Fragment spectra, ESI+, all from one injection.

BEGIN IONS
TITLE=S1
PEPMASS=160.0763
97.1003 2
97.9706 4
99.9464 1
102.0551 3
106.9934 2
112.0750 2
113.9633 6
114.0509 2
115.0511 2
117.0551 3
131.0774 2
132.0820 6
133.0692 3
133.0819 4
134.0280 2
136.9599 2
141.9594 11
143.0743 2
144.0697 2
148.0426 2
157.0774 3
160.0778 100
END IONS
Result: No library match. No formula scored well. Mass differences fit CO to 132.0820. Small ions: 132.0820 C9H10N+. tR 0.8 min.

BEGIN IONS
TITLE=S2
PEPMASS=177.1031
88.9891 7
101.0871 6
114.0920 7
115.9857 5
117.0581 6
125.0027 5
125.0196 6
129.0027 6
130.0842 7
135.0048 5
147.1094 6
147.9927 6
148.0197 4
150.0184 15
158.0459 10
159.0684 5
160.0755 100 C10H10NO+ (NH3 lost)
160.1250 4
161.0723 12
162.9971 8
165.0300 5
166.0116 11
END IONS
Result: C10H13N2O+; most likely C10H12N2O as [M+H]+. No structure assigned. tR 0.8 min.

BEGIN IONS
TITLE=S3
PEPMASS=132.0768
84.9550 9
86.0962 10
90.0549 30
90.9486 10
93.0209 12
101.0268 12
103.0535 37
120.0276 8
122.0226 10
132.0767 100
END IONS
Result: The ion is C4H10N3O2+. This scan alone may not settle the call. tR 0.8 min.

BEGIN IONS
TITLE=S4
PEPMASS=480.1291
130.0557 11
157.0499 7 C7H9O4+
169.0655 7
183.9730 7 C2H2NO9+
184.0091 28 C3H6NO8+
202.0172 8 C7H8NO4S+
205.1021 6
231.0449 15
232.0457 11 C8H10NO7+
247.1137 9 C13H17N3S+•
261.0604 7 C10H13O8+
274.1017 10 C14H16N3OS+
275.0661 7
276.0777 7 C10H16N2O5S+•
287.0362 24
303.0650 7 C11H15N2O6S+
305.0453 58 C10H13N2O7S+
351.0888 17 C15H17N3O5S+•
352.0944 6
406.0940 8
439.0252 7
480.1300 100 C17H26N3O11S+ precursor
END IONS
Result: C17H26N3O11S+; most likely C17H25N3O11S as [M+H]+. No structure assigned. This scan alone may not settle the call. tR 1.4 min.

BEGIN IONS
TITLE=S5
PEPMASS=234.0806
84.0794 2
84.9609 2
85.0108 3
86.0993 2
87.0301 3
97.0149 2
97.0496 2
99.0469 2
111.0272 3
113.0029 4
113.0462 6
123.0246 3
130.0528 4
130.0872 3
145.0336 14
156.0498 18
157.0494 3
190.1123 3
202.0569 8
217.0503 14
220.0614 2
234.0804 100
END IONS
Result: Tentative composition C9H16NO4S+. The call may need more than this one scan. tR 1.5 min.

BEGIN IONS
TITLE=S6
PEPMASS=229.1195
99.0453 7
100.0785 14
101.0693 7
120.0807 8 C8H10N+
124.0768 14 C7H10NO+
130.0532 10 C8H6N2+•
131.0600 8 C8H7N2+ (C2H10O4 lost)
141.9650 9
142.0850 7
144.0684 9 C9H8N2+•
148.0582 7
170.0824 84 C8H12NO3+ (C2H5NO lost)
171.0851 16
175.0396 10
188.0397 7
200.0592 7
201.0780 7
204.9633 8
206.0143 6
210.0905 6
211.9820 8
229.1193 100 C10H17N2O4+ precursor
END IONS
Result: The ion is C10H17N2O4+. Likely class: Carboxylic acids and derivatives. This scan alone may not settle the call. tR 1.5 min.

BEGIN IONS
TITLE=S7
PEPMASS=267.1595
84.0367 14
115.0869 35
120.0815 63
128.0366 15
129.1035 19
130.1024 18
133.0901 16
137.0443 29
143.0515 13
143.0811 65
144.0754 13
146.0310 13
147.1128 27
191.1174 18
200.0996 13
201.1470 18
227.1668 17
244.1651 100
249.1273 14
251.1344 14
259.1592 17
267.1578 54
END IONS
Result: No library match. No formula scored well. Small ions: 147.1128 C6H15N2O2+, 129.1035 C6H13N2O+, 120.0815 C8H10N+, 115.0869 C5H11N2O+. tR 1.6 min.

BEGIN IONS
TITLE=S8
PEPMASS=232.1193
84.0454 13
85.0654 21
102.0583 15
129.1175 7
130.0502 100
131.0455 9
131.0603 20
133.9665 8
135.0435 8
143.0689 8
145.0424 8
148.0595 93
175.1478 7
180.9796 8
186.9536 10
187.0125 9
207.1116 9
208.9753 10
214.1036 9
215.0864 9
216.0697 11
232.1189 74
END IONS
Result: C10H18NO5+; most likely C10H17NO5 as [M+H]+. No structure assigned. tR 1.6 min.

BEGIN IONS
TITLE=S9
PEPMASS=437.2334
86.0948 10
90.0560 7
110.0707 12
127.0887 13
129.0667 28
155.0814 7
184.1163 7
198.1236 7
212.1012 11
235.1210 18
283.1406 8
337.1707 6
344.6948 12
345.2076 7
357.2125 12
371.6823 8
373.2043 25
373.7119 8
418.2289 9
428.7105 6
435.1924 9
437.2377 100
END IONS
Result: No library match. No formula scored well. Small ions: 110.0707 C5H8N3+, 90.0560 C3H8NO2+. tR 1.7 min.

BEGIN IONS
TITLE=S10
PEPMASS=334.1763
84.0451 16 C4H6NO+
110.0597 10 C6H8NO+
116.0740 12
120.0804 27 C8H10N+
127.0884 9
128.1131 10
138.0555 9 C7H8NO2+
141.1015 22 C7H13N2O+
146.0619 10
149.0615 22
159.0922 14 C10H11N2+
163.0787 17
169.0984 64 C8H13N2O2+
170.1021 10
186.0662 10 C10H8N3O+
188.0714 99 C11H10NO2+
205.0974 32 C11H13N2O2+
219.1402 11
259.0523 14
263.1385 85 C14H19N2O3+ (C3H5NO lost)
264.1491 13
334.1768 100 C17H24N3O4+ precursor
END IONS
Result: Tentative composition C17H24N3O4+. tR 1.7 min.

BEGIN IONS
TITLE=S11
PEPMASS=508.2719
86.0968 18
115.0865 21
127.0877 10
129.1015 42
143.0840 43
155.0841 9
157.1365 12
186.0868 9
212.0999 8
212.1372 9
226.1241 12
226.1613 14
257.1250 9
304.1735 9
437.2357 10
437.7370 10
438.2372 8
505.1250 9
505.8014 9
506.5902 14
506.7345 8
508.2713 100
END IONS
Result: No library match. No formula scored well. Small ions: 127.0877 C6H11N2O+, 115.0865 C5H11N2O+, 86.0968 C5H12N+. tR 1.7 min.

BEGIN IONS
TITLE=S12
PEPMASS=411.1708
84.0815 3
86.0933 5
115.0437 3
120.0812 100 C8H10N+
121.0838 12
129.1052 3
133.0324 3
150.0599 15
183.1147 3
217.0939 3
226.1168 3
231.1168 3
235.1106 3
236.1149 5
262.1211 35 C10H20N3O3S+
263.1115 4
293.1893 3
297.1323 10 C13H19N3O5+•
298.1245 3
352.8296 3
354.1525 3
411.1730 16 C18H27N4O5S+ precursor
END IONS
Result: Tentative composition C18H27N4O5S+. tR 1.8 min.
Possible structures for C18H26N4O5S [M+H]+ (probability): CSCCC(NC(=O)C(Cc1ccccc1)NC(=O)CNC(=O)CN)C(=O)O 14%; Phe-Asn-Met, CSCCC(NC(=O)C(CC(N)=O)NC(=O)C(N)Cc1ccccc1)C(=O)O 9%; Asn-Phe-Met, CSCCC(NC(=O)C(Cc1ccccc1)NC(=O)C(N)CC(N)=O)C(=O)O 7%; not listed 70%

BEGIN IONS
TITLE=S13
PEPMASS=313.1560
84.0446 17 C4H6NO+
86.0972 11 C5H12N+
105.0455 10 C6H5N2+
120.0808 100 C8H10N+
121.0879 27 C8H11N+•
132.0080 19
149.0590 22 C9H9O2+
159.0680 13 C10H9NO+•
160.0509 12
162.0253 10
164.0584 10 C8H8N2O2+•
165.9907 11
166.0864 19 C9H12NO2+
170.1500 11
179.0515 27
215.0902 11
229.1320 12
233.0537 13
264.0390 10
311.1119 19
311.2561 14
313.1595 34
END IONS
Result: [M+H]+ of C18H20N2O3; a weak lead is Phe-Phe, NC(Cc1ccccc1)C(=O)NC(Cc1ccccc1)C(=O)O or something close to it. Likely class: Carboxylic acids and derivatives. tR 1.9 min.
Possible structures for C18H20N2O3 [M+H]+ (probability): Phe-Phe, NC(Cc1ccccc1)C(=O)NC(Cc1ccccc1)C(=O)O 35%; Cc1ccc(NC(=O)NC(Cc2ccccc2)C(=O)O)cc1C 3%; not listed 62%

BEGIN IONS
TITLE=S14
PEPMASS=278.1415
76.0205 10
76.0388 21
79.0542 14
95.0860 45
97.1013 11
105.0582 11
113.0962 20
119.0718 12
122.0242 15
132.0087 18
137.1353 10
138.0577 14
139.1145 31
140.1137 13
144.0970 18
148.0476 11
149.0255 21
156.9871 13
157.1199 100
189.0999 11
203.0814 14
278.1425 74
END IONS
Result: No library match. No formula scored well. Small ions: 97.1013 C7H13+, 95.0860 C7H11+, 79.0542 C6H7+, 76.0388 C2H6NO2+. tR 1.9 min.

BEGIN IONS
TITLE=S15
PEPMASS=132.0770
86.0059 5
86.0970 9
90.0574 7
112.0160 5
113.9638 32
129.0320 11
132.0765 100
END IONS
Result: Tentative composition C4H10N3O2+. This scan alone may not settle the call. tR 2.2 min.

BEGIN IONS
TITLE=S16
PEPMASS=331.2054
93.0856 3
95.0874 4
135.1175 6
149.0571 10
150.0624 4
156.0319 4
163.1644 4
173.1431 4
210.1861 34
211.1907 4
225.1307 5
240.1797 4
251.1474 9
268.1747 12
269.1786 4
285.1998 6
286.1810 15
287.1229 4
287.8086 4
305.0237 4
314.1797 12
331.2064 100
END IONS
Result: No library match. No formula scored well. Mass differences fit NH3 to 314.1797, CH2O2 to 285.1998. Small ions: 135.1175 C10H15+. tR 2.3 min.

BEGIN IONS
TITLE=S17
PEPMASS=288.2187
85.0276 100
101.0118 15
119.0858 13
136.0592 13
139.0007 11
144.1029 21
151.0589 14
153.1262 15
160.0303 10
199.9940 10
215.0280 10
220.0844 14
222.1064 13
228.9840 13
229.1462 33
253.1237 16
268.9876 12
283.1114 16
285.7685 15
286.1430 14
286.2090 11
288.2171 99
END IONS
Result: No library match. No formula scored well. Mass differences fit C3H9N to 229.1462. Small ions: 144.1029 C7H14NO2+. tR 2.4 min.

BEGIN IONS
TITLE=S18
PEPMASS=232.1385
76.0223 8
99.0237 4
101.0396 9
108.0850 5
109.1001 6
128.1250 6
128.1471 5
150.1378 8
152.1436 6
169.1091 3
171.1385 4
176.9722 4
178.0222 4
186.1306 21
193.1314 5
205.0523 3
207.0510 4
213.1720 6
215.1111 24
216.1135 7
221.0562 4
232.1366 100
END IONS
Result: Tentative composition C11H22NO2S+. The call may need more than this one scan. tR 2.4 min.

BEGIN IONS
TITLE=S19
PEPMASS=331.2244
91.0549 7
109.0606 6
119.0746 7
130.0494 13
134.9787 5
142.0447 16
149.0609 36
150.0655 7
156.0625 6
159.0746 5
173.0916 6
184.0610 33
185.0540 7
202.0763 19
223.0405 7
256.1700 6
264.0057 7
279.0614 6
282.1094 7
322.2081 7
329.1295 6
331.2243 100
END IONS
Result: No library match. No formula scored well. Small ions: 130.0494 C5H8NO3+, 91.0549 C7H7+. tR 2.5 min.

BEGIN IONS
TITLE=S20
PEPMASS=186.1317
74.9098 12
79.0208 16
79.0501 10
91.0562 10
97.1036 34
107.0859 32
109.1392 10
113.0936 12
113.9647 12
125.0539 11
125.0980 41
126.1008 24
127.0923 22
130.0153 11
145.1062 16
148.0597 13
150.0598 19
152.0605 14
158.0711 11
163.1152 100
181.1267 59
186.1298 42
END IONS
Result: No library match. No formula scored well. tR 2.6 min.

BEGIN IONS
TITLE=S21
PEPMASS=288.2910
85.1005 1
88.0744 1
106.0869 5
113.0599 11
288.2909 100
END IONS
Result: The ion is C17H38NO2+. tR 3.0 min.

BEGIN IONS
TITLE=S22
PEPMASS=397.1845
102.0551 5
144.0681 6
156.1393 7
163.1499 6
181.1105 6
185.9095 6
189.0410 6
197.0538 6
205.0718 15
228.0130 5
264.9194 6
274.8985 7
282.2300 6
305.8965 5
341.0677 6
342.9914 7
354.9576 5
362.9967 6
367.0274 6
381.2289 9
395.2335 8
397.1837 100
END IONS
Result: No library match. No formula scored well. Small ions: 156.1393 C9H18NO+, 102.0551 C4H8NO2+. tR 3.0 min.

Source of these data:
Organism: Mus musculus
Mass spectrometer: maXis
Treatment: saline, no Streptococcus
Material: brain
Project: CalTech murine model autism study 2nd set
Repository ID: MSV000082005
